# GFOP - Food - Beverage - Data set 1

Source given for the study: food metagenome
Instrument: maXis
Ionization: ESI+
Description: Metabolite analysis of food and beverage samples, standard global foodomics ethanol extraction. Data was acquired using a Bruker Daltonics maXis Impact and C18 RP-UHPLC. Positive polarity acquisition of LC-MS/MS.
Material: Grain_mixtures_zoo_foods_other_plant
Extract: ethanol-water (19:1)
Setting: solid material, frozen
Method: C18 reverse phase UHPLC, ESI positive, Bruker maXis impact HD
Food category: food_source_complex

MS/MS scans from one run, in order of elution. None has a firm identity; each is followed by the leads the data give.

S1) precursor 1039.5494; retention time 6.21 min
127.039	10	C6H7O3+
141.018	8	C6H5O4+
145.049	25	C6H9O4+
147.066	7	C6H11O4+
217.195	8	C16H25+
405.353	21	C30H45+
406.355	7
423.362	100	C30H47O+
424.366	33
425.368	6
441.374	6	C30H49O2+
567.403	12
568.403	6
599.395	7	C36H55O7+
Which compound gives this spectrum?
Likely 3-Rha(1-2)Ara(1-2)GluA-22-DDMP Soyasaponenol B (NMR), CC1=C(O)C(=O)CC(OC2CC(C)(C)CC3C4=CCC5C6(C)CCC(OC7OC(C(=O)O)C(O)C(O)C7OC7OCC(O)C(O)C7OC7OC(C)C(O)C(O)C7O)C(C)(CO)C6CCC5(C)C4(C)CCC23C)O1 or a close isomer (C53H82O20, [M+H]+). Class: Organooxygen compounds. Confidence 0.80.
Chance of each structure for C53H82O20 [M+H]+: 80% 3-Rha(1-2)Ara(1-2)GluA-22-DDMP Soyasaponenol B (NMR), CC1=C(O)C(=O)CC(OC2CC(C)(C)CC3C4=CCC5C6(C)CCC(OC7OC(C(=O)O)C(O)C(O)C7OC7OCC(O)C(O)C7OC7OC(C)C(O)C(O)C7O)C(C)(CO)C6CCC5(C)C4(C)CCC23C)O1; 20% something else

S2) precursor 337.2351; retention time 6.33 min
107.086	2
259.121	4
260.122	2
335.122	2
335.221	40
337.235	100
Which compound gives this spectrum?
Tentative composition C18H34NaO4+.

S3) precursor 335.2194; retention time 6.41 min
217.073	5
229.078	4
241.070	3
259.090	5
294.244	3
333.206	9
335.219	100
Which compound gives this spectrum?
Ion C18H32NaO4+, likely [M+Na]+ of C18H32O4; structure open.

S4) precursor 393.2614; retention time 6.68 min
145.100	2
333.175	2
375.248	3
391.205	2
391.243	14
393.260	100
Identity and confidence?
Tentative composition C21H38NaO5+. A better scan would help confirm this.

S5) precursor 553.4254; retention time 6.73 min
145.101	15	C11H13+
147.116	9	C11H15+
159.117	10	C12H15+
171.116	10	C13H15+
173.134	10
185.133	12	C14H17+
199.148	9	C15H19+
227.180	9	C17H23+
277.217	8	C18H29O2+
331.261	10
341.245	10
369.278	10	C25H37O2+ loss of C11H20O2
535.413	15	C36H55O3+ loss of H2O
553.424	100	C36H57O4+ (precursor)
Identity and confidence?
Tentative composition C36H57O4+. Confidence 0.69.

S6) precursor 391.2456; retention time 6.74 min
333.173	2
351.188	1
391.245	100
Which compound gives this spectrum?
Tentative composition C21H36NaO5+. A better scan would help confirm this.

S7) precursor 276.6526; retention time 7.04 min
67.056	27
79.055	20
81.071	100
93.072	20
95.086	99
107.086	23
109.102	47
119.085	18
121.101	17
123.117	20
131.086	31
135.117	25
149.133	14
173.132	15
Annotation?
Unknown.

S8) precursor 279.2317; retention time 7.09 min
67.056	27
79.055	17	C6H7+
81.071	75	C6H9+ loss of C12H22O2
93.071	19	C7H9+ loss of C11H22O2
95.086	100	C7H11+ loss of C11H20O2
107.086	21	C8H11+ loss of C10H20O2
109.102	33	C8H13+ loss of C10H18O2
121.101	15	C9H13+ loss of C9H18O2
123.117	10	C9H15+ loss of C9H16O2
131.086	19	C10H11+ loss of C8H20O2
135.116	16	C10H15+ loss of C8H16O2
137.133	10	C10H17+ loss of C8H14O2
149.133	12	C11H17+ loss of C7H14O2
173.133	12
What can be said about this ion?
Probably FA 18:3, C18H30O2, as [M+H]+. Confidence 0.82.

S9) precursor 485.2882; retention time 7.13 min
85.102	6	C6H13+
155.007	6
313.274	100	C19H37O3+ loss of C3H9O6P
314.279	33
483.332	6
Best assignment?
Probably LPG 16:0, C22H45O9P, as [M+H]+. Confidence 0.80.

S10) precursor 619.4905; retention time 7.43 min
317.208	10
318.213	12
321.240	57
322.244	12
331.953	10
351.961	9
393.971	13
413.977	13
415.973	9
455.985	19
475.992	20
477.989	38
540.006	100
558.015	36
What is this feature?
Tentative composition C36H68NaO6+. A better scan would help confirm this. Some main peaks are unassigned, so the spectrum may be mixed.

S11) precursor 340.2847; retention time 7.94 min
95.086	10	C7H11+
109.101	15	C8H13+
133.100	11	C10H13+
137.095	8	C9H13O+
142.158	31
147.118	7	C11H15+ loss of C9H23NO3
154.122	25
172.133	17	C9H18NO2+ loss of C11H20O
263.237	10	C18H31O+ loss of C2H7NO2
280.264	66	C18H34NO+ loss of C2H4O2
281.266	10
298.274	100	C18H36NO2+ loss of C2H2O
299.276	16
340.285	64	C20H38NO3+ (precursor)
Best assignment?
Ion C20H38NO3+, likely [M+H]+ of C20H37NO3; structure open. Class: Fatty Acyls. Confidence 0.78.

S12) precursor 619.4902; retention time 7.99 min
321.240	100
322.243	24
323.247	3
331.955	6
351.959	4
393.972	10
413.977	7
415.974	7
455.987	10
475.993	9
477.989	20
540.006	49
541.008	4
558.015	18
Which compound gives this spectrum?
The ion is C36H68NaO6+. Some main peaks are unassigned, so the spectrum may be mixed.

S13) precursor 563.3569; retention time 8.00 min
97.102	4	C7H13+
211.091	4
267.120	4	C12H20NaO5+
269.135	5
319.228	9	C20H31O3+
375.251	5	C21H36NaO4+ loss of C9H16O4
561.336	8
563.356	100	C30H52NaO8+ (precursor)
What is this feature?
The ion is C30H52NaO8+. A better scan would help confirm this. Confidence 0.95.

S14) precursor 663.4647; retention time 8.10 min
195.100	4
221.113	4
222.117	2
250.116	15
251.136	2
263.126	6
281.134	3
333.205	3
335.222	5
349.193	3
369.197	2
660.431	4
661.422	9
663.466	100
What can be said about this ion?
Tentative composition C33H68NaO11+. This ion alone may not settle the call.

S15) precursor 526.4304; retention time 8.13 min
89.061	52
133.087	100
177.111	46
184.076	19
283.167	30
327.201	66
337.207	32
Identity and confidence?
Tentative composition C27H60NO8+. A better scan would help confirm this.

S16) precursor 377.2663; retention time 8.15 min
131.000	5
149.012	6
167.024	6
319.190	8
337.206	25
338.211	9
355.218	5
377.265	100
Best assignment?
The ion is C21H38NaO4+. This ion alone may not settle the call.

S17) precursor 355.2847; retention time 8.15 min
81.071	52	C6H9+
95.086	95	C7H11+
107.087	31
109.101	82	C8H13+
119.086	40	C9H11+
121.101	44	C9H13+
123.117	49	C9H15+
133.100	47	C10H13+
147.117	40	C11H15+
149.133	32	C11H17+
161.132	43	C12H17+ loss of C9H22O4
163.150	32
245.227	66	C18H29+ loss of C3H10O4
263.236	100	C18H31O+ loss of C3H8O3
What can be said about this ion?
Ion C21H39O4+, likely [M+H]+ of C21H38O4; structure open. Confidence 0.95.

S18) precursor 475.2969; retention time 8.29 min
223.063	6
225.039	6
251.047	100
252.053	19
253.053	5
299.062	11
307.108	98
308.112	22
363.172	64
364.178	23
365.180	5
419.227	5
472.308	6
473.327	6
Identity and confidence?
Ion C28H44O4P+, likely [M+H]+ of C28H43O4P; structure open.

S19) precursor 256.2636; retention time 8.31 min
88.077	6	C4H10NO+ loss of C12H24
95.085	1	C7H11+ loss of C9H23NO
102.092	11	C5H12NO+ loss of C11H22
116.107	4	C6H14NO+ loss of C10H20
130.123	2	C7H16NO+ loss of C9H18
144.138	3	C8H18NO+ loss of C8H16
200.201	2	C12H26NO+ loss of C4H8
256.263	100	C16H34NO+ (precursor)
Identity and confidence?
Ion C16H34NO+, likely [M+H]+ of C16H33NO; structure open. A better scan would help confirm this. Confidence 0.82.
Chance of each structure for C16H33NO [M+H]+: 11% N-tetradecylacetamide, CCCCCCCCCCCCCCNC(C)=O; 9% amylamine-C11:0, CCCCCCCCCCC(=O)NCCCCC; 8% Palmitamide, CCCCCCCCCCCCCCCC(N)=O; 6% N-methylpentadecanamide, CCCCCCCCCCCCCCC(=O)NC; 4% N-dodecylbutanamide, CCCCCCCCCCCCNC(=O)CCC; 62% something else

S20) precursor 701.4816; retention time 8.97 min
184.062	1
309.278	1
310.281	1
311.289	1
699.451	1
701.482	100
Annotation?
Tentative composition C36H70NaO11+. This ion alone may not settle the call.

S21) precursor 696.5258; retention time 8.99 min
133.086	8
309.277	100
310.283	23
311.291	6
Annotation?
Tentative composition C36H74NO11+. A better scan would help confirm this.

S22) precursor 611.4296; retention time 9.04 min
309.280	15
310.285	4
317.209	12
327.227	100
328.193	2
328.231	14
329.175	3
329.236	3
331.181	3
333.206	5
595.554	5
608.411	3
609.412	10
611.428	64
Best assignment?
Tentative composition C36H60NaO6+. A better scan would help confirm this.

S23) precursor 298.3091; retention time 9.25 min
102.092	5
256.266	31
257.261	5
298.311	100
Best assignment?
The ion is C19H40NO+. A better scan would help confirm this.

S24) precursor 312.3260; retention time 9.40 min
88.077	13	C4H10NO+
242.281	1
312.326	100	C20H42NO+ (precursor)
Annotation?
Ion C20H42NO+, likely [M+H]+ of C20H41NO; structure open. Confidence 0.99.
Chance of each structure for C20H41NO [M+H]+: 21% N-hexadecylbutanamide, CCCCCCCCCCCCCCCCNC(=O)CCC; 3% N-hexadecyl-2-methylpropanamide, CCCCCCCCCCCCCCCCNC(=O)C(C)C; 76% something else

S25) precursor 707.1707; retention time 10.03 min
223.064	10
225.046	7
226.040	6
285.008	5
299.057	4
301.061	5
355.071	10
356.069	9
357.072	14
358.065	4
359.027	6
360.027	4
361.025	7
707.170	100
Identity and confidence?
Likely siloxane background ion. A better scan would help confirm this. Confidence 0.93.

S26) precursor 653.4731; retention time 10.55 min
317.210	11	C18H30NaO3+
337.271	8	C19H38NaO3+
373.237	5
653.476	100	C39H66NaO6+ (precursor)
Annotation?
Tentative composition C39H66NaO6+.

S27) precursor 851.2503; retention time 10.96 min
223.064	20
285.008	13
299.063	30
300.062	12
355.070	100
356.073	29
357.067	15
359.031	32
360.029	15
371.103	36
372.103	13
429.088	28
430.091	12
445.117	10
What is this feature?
Likely siloxane background ion. Confidence 0.95.

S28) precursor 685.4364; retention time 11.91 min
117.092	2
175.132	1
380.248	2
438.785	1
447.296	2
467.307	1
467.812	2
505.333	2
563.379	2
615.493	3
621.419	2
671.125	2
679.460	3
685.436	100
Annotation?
Tentative composition C42H63NaO4P+. This ion alone may not settle the call.

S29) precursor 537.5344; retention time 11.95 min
281.295	18	C18H37N2+
282.280	100	C18H36NO+
283.282	24
299.306	21	C18H39N2O+
300.307	5
310.310	2
535.327	3
537.542	4	C34H69N2O2+ (precursor)
Identity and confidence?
[M+H]+ of C34H68N2O2; a weak lead is N-[2-(hexadecanoylamino)ethyl]hexadecanamide, CCCCCCCCCCCCCCCC(=O)NCCNC(=O)CCCCCCCCCCCCCCC or something close to it. Class: Fatty Acyls. Confidence 0.68.
Chance of each structure for C34H68N2O2 [M+H]+: 68% N-[2-(hexadecanoylamino)ethyl]hexadecanamide, CCCCCCCCCCCCCCCC(=O)NCCNC(=O)CCCCCCCCCCCCCCC; 32% something else
